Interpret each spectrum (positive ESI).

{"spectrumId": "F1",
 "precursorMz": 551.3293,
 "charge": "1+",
 "peaks": [[327.0783, 177, "C18H16O4P+"], [383.1409, 642, "C22H24O4P+"], [439.2034, 1000, "C26H32O4P+"], [495.2661, 648, "C30H40O4P+"]]}
Call: Tentatively bis(2,4-ditert-butylphenyl) phenyl phosphate, CC(C)(C)c1ccc(OP(=O)(Oc2ccccc2)Oc2ccc(C(C)(C)C)cc2C(C)(C)C)c(C(C)(C)C)c1 (C34H47O4P, [M+H]+). Class: Organic phosphoric acids and derivatives. Confidence 0.55. RT = 3527 s.
Chance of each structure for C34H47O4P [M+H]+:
- bis(2,4-ditert-butylphenyl) phenyl phosphate, CC(C)(C)c1ccc(OP(=O)(Oc2ccccc2)Oc2ccc(C(C)(C)C)cc2C(C)(C)C)c(C(C)(C)C)c1 (0.55)
- none of these (0.45)

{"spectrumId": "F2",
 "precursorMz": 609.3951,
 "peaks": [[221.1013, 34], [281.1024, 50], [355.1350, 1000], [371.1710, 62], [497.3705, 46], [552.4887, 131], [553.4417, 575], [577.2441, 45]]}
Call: Tentative composition C38H56O4P+. What was isolated is the M+2 isotope of that ion. RT = 3533 s

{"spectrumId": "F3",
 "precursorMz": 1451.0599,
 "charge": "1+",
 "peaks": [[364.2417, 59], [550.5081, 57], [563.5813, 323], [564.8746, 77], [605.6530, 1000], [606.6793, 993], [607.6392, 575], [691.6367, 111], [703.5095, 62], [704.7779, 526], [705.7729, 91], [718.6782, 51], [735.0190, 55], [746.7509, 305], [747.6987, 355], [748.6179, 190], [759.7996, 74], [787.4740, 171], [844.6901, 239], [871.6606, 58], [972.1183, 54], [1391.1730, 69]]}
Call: Tentative composition C79H154NO17P2+. A better scan would help confirm this. Much of the strong signal is not assigned to this ion. RT = 3534 s

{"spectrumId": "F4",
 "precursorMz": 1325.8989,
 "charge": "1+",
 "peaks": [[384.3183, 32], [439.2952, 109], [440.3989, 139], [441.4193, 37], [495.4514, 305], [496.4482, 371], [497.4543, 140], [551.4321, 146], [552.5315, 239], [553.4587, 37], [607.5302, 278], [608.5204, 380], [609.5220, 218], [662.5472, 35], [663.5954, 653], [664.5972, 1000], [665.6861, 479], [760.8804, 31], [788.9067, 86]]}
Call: Tentative composition C84H127O8P2+. This ion alone may not settle the call. Much of the strong signal is not assigned to this ion. RT = 3538 s

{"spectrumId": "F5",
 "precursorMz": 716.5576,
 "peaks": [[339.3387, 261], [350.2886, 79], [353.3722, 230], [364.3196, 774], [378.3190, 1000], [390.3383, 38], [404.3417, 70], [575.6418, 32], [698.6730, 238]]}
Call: Ion formula C40H79NO7P+; adduct and structure open. A better scan would help confirm this. RT = 3542 s

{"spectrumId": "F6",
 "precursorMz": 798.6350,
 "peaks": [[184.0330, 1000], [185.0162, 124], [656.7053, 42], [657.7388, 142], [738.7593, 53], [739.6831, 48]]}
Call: Tentative composition C46H89NO7P+. Much of the strong signal is not assigned to this ion. RT = 3543 s

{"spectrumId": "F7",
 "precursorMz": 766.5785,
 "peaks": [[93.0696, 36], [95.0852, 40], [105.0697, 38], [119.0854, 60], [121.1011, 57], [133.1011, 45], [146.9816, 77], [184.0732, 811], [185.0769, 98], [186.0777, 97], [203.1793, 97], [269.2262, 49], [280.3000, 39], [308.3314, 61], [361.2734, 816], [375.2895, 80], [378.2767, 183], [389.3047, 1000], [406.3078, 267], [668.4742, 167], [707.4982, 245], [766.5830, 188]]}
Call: Low-mass fragments fit 121.1011 C9H13+, 119.0854 C9H11+. No confident formula. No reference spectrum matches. RT = 3545 s

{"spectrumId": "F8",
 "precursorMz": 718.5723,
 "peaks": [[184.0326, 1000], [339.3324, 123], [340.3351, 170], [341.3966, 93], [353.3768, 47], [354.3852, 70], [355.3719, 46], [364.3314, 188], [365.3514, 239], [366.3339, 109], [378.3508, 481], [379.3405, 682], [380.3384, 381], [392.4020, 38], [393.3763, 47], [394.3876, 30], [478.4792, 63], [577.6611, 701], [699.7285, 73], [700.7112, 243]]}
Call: Tentative composition C40H81NO7P+. A better scan would help confirm this. Much of the strong signal is not assigned to this ion. RT = 3549 s

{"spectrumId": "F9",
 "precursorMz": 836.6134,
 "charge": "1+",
 "peaks": [[146.9819, 1000, "C2H5NaO4P+"], [184.0735, 429], [467.2537, 66, "C23H41NaO6P+"], [631.5659, 559], [653.5475, 998], [777.5410, 272, "C43H79NaO8P+"], [836.6149, 108, "precursor"]]}
Call: Ion C46H88NNaO8P+, likely [M+Na]+ of C46H88NO8P; structure open. Class: Glycerophospholipids. A better scan would help confirm this. Confidence 0.82. RT = 3552 s

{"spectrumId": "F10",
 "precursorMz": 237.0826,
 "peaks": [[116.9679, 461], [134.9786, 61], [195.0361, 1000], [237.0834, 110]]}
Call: Probably not a sample metabolite as such: calcium adduct ion, CaC8H21O3S+. Confidence 0.93. RT = 3557 s

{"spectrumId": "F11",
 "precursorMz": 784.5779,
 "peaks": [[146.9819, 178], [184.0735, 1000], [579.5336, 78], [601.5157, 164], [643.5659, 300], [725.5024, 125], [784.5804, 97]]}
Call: No confident formula. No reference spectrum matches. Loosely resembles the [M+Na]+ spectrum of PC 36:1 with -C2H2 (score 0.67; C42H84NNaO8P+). RT = 3560 s

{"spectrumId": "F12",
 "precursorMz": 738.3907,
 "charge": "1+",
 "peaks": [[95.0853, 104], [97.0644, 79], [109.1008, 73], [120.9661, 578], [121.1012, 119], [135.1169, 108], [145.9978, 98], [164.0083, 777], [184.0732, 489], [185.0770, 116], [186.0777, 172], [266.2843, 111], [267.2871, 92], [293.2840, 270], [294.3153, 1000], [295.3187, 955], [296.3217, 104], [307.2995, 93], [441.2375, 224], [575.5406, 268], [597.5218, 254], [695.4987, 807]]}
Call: Low-mass fragments fit 135.1169 C10H15+, 121.1012 C9H13+, 109.1008 C8H13+, 95.0853 C7H11+. No confident formula. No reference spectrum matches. RT = 3567 s

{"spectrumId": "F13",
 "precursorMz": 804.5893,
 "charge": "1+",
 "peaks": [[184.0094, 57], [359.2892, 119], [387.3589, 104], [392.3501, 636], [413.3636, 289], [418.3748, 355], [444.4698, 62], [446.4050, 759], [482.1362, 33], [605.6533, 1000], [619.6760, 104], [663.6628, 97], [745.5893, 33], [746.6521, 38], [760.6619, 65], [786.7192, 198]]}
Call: Ion formula C47H83NO7P+; adduct and structure open. A better scan would help confirm this. RT = 3574 s

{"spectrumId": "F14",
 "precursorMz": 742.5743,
 "peaks": [[146.9816, 63], [184.0733, 326, "C5H15NO4P+"], [325.2736, 111, "C20H37O3+"], [337.2739, 149, "C21H37O3+"], [339.2892, 1000, "C21H39O3+"], [353.3047, 626, "C22H41O3+"], [365.3048, 49, "C23H41O3+"], [367.3204, 77, "C23H43O3+"], [370.4044, 40, "C24H52NO+"], [371.4074, 71], [372.4105, 39], [379.3208, 47, "C24H43O3+"], [390.2767, 105, "C20H41NO4P+"], [404.2922, 158, "C21H43NO4P+"], [406.3072, 34], [537.5239, 97, "C35H69O3+"], [683.4980, 286, "C39H72O7P+"], [742.5714, 87, "precursor"]]}
Call: Tentative composition C42H81NO7P+. RT = 3575 s

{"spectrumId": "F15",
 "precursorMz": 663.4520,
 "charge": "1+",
 "peaks": [[439.2033, 135, "C26H32O4P+"], [495.2658, 1000, "C30H40O4P+"], [551.3290, 721, "C34H48O4P+"], [607.3912, 198, "C38H56O4P+"]]}
Call: [M+H]+ of C42H63O4P; probably Tris(2,4-di-tert-butylphenyl)phosphate, CC(C)(C)c1ccc(OP(=O)(Oc2ccc(C(C)(C)C)cc2C(C)(C)C)Oc2ccc(C(C)(C)C)cc2C(C)(C)C)c(C(C)(C)C)c1 or a near isomer. Confidence 0.75. RT = 3583 s.
Chance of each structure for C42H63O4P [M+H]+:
- Tris(2,4-di-tert-butylphenyl)phosphate, CC(C)(C)c1ccc(OP(=O)(Oc2ccc(C(C)(C)C)cc2C(C)(C)C)Oc2ccc(C(C)(C)C)cc2C(C)(C)C)c(C(C)(C)C)c1 (0.40)
- tris(3,5-ditert-butylphenyl) phosphate, CC(C)(C)c1cc(OP(=O)(Oc2cc(C(C)(C)C)cc(C(C)(C)C)c2)Oc2cc(C(C)(C)C)cc(C(C)(C)C)c2)cc(C(C)(C)C)c1 (0.04)
- none of these (0.56)

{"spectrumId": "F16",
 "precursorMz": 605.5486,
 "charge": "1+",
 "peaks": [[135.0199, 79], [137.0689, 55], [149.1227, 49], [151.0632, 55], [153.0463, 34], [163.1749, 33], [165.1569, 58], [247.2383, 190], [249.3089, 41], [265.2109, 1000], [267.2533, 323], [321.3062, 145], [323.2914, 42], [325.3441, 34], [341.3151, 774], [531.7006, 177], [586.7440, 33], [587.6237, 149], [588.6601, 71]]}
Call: Ion formula C39H73O4+; adduct and structure open. A better scan would help confirm this. Much of the strong signal is not assigned to this ion. RT = 3588 s

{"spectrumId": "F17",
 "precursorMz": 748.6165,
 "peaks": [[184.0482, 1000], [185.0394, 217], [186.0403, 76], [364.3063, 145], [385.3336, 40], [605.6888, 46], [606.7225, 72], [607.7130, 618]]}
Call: Tentative composition C42H87NO7P+. A better scan would help confirm this. RT = 3613 s

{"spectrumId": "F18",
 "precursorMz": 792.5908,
 "peaks": [[146.9815, 41], [184.0732, 1000, "C5H15NO4P+"], [185.0768, 221], [186.0776, 182], [668.5926, 40], [733.5126, 104], [792.5977, 38, "precursor"]]}
Call: Tentative composition C46H83NO7P+. A better scan would help confirm this. Confidence 0.76. RT = 3613 s

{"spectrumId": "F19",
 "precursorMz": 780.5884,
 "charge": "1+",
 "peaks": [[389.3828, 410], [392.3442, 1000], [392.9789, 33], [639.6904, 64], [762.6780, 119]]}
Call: Tentative composition C45H83NO7P+. A better scan would help confirm this. Confidence 0.70. RT = 3615 s

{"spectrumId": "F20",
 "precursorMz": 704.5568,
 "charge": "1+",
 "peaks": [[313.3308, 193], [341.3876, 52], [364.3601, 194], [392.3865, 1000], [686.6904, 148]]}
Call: Ion formula C39H79NO7P+; adduct and structure open. A better scan would help confirm this. RT = 3617 s

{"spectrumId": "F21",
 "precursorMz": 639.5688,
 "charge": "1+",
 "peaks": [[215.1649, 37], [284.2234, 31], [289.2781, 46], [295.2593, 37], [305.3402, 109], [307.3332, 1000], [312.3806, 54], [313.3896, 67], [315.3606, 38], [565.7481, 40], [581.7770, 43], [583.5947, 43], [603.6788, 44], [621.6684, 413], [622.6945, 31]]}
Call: Tentative composition C43H75O3+. A better scan would help confirm this. RT = 3620 s

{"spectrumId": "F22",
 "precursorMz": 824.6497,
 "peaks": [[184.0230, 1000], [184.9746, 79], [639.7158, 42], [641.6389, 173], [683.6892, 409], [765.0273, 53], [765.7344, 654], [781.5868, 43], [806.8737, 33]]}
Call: Ion formula C48H91NO7P+; adduct and structure open. A better scan would help confirm this. RT = 3622 s

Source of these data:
Organism or sample type: Homo sapiens
Acquired on: LTQ Orbitrap Velos
This injection: time: 0 hours; method: lipidomics, positive mode; treatment: mock infection; material: Calu-3 2B4 cells
Dataset: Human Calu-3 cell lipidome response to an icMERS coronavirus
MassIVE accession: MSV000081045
